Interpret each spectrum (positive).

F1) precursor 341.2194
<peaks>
69.068  7
72.082  24
84.048  30
86.097  100 C5H12N+
121.992  9
131.114  6
137.975  8
138.092  9 C8H12NO+
152.062  24 C12H8+•
167.080  9
183.113  61 C9H15N2O2+
197.131  16
235.073  8
243.123  8
243.145  8 C10H19N4O3+
253.078  19
263.070  25
281.079  9
</peaks>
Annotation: Best ion formula, uncertain: C16H29N4O4+. This scan alone may not settle the call. Confidence 0.56. RT 431 s.

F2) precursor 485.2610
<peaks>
84.045  8 C4H6NO+
86.097  20 C5H12N+
129.067  4
132.102  27 C6H14NO2+
141.062  2
152.111  2
197.127  62 C10H17N2O2+
225.122  11 C11H17N2O3+
243.135  100 C11H19N2O4+
</peaks>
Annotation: Best ion formula, uncertain: C22H37N4O8+. Likely class: Carboxylic acids and derivatives. Confidence 0.90. RT 431 s.

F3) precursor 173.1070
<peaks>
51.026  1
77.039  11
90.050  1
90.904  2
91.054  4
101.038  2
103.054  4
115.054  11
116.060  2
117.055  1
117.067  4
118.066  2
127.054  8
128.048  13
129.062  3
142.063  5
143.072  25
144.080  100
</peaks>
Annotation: The ion is C11H13N2+. This scan alone may not settle the call. RT 431 s.

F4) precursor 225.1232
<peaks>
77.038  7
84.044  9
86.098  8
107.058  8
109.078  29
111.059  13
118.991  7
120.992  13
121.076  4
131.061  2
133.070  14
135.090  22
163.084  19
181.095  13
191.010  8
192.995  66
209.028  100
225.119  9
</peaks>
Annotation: The ion is C11H17N2O3+. Another ion of the same compound would help confirm this. Much of the strong signal is not assigned to this ion. RT 431 s.

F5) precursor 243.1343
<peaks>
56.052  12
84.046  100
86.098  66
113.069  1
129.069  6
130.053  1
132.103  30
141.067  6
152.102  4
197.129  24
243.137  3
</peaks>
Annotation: Losses from the precursor: CH2O2 to 197.129. Small ions: 132.103 C6H14NO2+, 86.098 C5H12N+. Possible markers: 86.098 (leucine or isoleucine immonium). No formula scored well. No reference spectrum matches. RT 431 s.

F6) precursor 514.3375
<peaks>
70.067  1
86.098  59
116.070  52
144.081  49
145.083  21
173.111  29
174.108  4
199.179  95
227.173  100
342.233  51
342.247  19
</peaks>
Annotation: Small ions: 144.081 C10H10N+, 116.070 C5H10NO2+, 86.098 C5H12N+. Possible markers: 86.098 (leucine or isoleucine immonium). No formula scored well. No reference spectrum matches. RT 432 s.

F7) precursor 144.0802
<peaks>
50.019  4
51.027  14
63.025  4
65.040  4
75.023  6
77.040  38
84.961  7
89.039  15 C7H5+
90.046  4 C7H6+•
91.056  11
101.039  6 C8H5+
103.055  8 C8H7+
115.054  32 C9H7+
117.059  13 C8H7N+•
127.054  11 C10H7+
128.050  18 C9H6N+
142.065  15
144.081  100 C10H10N+ precursor
</peaks>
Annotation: The ion is C10H10N+. Confidence 1.00. RT 432 s.

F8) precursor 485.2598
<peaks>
84.045  13 C4H6NO+
86.098  20
129.067  9
132.100  30
141.066  7 C6H9N2O2+
144.078  1
152.106  1
197.128  72 C10H17N2O2+
225.115  7
225.128  7 C16H17O+
243.134  100 C11H19N2O4+
419.040  2
</peaks>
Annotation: Best ion formula, uncertain: C22H37N4O8+. Likely class: Carboxylic acids and derivatives. Confidence 0.90. RT 433 s.

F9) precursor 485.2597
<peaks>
84.044  5 C4H6NO+
86.096  15 C5H12N+
129.069  7 C10H9+
132.101  25
141.059  4
144.068  1
144.080  5 C10H10N+
173.101  4
197.128  60 C10H17N2O2+
225.116  3
225.128  11 C16H17O+
243.134  100 C11H19N2O4+
</peaks>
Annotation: Best ion formula, uncertain: C22H37N4O8+. Likely class: Carboxylic acids and derivatives. Confidence 0.90. RT 434 s.

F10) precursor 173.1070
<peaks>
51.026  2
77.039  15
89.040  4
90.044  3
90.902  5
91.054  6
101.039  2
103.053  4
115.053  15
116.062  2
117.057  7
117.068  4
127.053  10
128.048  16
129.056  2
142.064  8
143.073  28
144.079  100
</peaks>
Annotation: The ion is C11H13N2+. This scan alone may not settle the call. RT 434 s.

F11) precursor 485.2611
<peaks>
84.047  21
86.097  18 C5H12N+
132.098  20
141.062  6
144.088  6
173.109  7 C11H13N2+
197.129  61 C10H17N2O2+
225.129  5 C16H17O+
243.114  11 C14H15N2O2+
243.134  100 C11H19N2O4+
268.093  3
</peaks>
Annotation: Best ion formula, uncertain: C22H37N4O8+. Likely class: Carboxylic acids and derivatives. Confidence 0.90. RT 435 s.

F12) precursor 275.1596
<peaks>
86.097  43 C5H12N+
86.948  3
90.061  9
98.974  34
128.962  7
143.042  15
158.118  100 C8H16NO2+
170.999  8
186.106  4
200.130  4 C10H18NO3+
201.038  18
202.056  9
</peaks>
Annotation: C12H23N2O5+; most likely C12H22N2O5 as [M+H]+. No structure assigned. Confidence 0.81. RT 437 s.

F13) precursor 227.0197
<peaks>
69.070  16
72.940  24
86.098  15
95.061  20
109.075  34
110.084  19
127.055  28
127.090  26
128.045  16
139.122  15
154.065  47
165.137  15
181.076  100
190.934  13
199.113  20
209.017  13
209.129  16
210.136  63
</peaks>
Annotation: Small ions: 69.070 C5H9+. No formula scored well. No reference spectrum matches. RT 437 s.

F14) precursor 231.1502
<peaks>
51.026  6
55.938  9
69.071  14 C5H9+
70.063  4
72.941  12
77.039  80 C6H5+
86.097  81 C5H12N+
91.054  34 C7H7+
93.071  18 C7H9+
103.054  50 C8H7+
111.092  74 C6H11N2+
118.089  8
121.065  100 C8H9O+
128.947  6
129.966  4
146.062  4
158.100  4
231.151  75 C14H19N2O+ precursor
</peaks>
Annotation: C14H19N2O+; most likely C14H18N2O as [M+H]+. No structure assigned. Confidence 0.77. RT 437 s.

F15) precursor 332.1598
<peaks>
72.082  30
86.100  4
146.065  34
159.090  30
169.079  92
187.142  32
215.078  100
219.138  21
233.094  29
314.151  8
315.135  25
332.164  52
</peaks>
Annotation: Losses from the precursor: NH3 to 315.135. Small ions: 72.082 C4H10N+. No formula scored well. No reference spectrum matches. RT 439 s.

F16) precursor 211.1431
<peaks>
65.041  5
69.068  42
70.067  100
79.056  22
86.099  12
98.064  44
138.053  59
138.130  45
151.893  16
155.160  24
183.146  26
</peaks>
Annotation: The ion is C11H19N2O2+. Much of the strong signal is not assigned to this ion. RT 439 s.

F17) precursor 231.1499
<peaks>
50.017  7
51.030  6
53.042  5
55.940  8
56.054  6
69.072  16
70.068  18
72.937  5
77.039  80 C6H5+
78.046  9
86.097  70 C5H12N+
91.055  43 C7H7+
93.071  22 C7H9+
102.049  8
103.053  44 C8H7+
111.092  62 C6H11N2+
121.066  100 C8H9O+
231.150  87 C14H19N2O+ precursor
</peaks>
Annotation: C14H19N2O+; most likely C14H18N2O as [M+H]+. No structure assigned. Confidence 0.76. RT 439 s.

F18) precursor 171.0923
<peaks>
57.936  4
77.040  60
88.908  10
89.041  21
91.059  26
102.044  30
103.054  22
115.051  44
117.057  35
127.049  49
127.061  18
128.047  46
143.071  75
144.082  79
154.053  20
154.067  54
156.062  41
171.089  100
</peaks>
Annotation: Losses from the precursor: NH3 to 154.067, HCN to 144.082. Small ions: 144.082 C10H10N+, 77.040 C6H5+. No formula scored well. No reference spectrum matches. RT 440 s.

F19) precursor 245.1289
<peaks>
72.941  15
98.061  10 C5H8NO+
115.050  8 C4H7N2O2+
127.061  9
128.049  12
129.073  9
130.067  13
131.074  28 C9H9N+•
143.071  44
154.069  35
156.085  32
157.088  21 C11H11N+•
167.073  100 C12H9N+•
168.083  33
169.083  26
182.097  46 C13H12N+
199.114  14
228.101  27 C14H14NO2+
</peaks>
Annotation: C14H17N2O2+; most likely C14H16N2O2 as [M+H]+. No structure assigned. Confidence 0.90. RT 441 s.

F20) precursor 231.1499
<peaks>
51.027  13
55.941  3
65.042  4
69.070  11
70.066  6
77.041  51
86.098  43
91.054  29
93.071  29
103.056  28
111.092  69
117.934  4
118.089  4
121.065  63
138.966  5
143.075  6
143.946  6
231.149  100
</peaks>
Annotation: Small ions: 111.092 C6H11N2+, 103.056 C8H7+, 93.071 C7H9+, 91.054 C7H7+, 69.070 C5H9+. Possible markers: 91.054 (benzyl or tropylium). No formula scored well. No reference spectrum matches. RT 441 s.

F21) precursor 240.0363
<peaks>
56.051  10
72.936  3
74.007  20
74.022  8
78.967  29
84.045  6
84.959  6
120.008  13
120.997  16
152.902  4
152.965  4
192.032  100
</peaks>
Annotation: Small ions: 84.045 C4H6NO+. Formula candidates: C7H14NO4S2+ (score 0.47, explains 68%). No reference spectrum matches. RT 442 s.

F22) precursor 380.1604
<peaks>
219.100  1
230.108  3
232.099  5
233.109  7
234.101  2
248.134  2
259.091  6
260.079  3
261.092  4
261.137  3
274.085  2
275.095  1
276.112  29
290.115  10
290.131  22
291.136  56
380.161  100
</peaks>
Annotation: Formula candidates: C21H22N3O4+ (score 0.74, explains 91%). The first would be C21H21N3O4 as [M+H]+. Under C21H22N3O4+: fragments: 291.136 C15H19N2O4+, 290.115 C14H16N3O4+, 276.112 C17H14N3O+, 261.092 C18H13O2+, 233.109 C16H13N2+. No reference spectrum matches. RT 442 s.

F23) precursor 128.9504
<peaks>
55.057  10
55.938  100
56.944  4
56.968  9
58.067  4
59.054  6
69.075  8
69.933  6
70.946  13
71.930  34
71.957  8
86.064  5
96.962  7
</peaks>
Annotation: Likely inorganic or metal-containing ion. Confidence 0.80. RT 442 s.

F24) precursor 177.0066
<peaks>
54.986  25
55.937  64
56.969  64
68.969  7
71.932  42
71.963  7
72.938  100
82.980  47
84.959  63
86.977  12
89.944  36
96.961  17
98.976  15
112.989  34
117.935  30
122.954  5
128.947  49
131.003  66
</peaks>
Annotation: Likely inorganic or metal-containing ion. Confidence 0.80. RT 443 s.

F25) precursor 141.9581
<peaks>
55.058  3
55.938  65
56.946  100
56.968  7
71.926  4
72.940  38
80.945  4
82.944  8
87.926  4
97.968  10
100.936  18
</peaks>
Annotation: Likely inorganic or metal-containing ion. Confidence 0.80. RT 443 s.

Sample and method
Source given for the study: vinegar
Mass spectrometer: Agilent 5977B,  TripleTOF5600
Material: commercial vinegar
Project: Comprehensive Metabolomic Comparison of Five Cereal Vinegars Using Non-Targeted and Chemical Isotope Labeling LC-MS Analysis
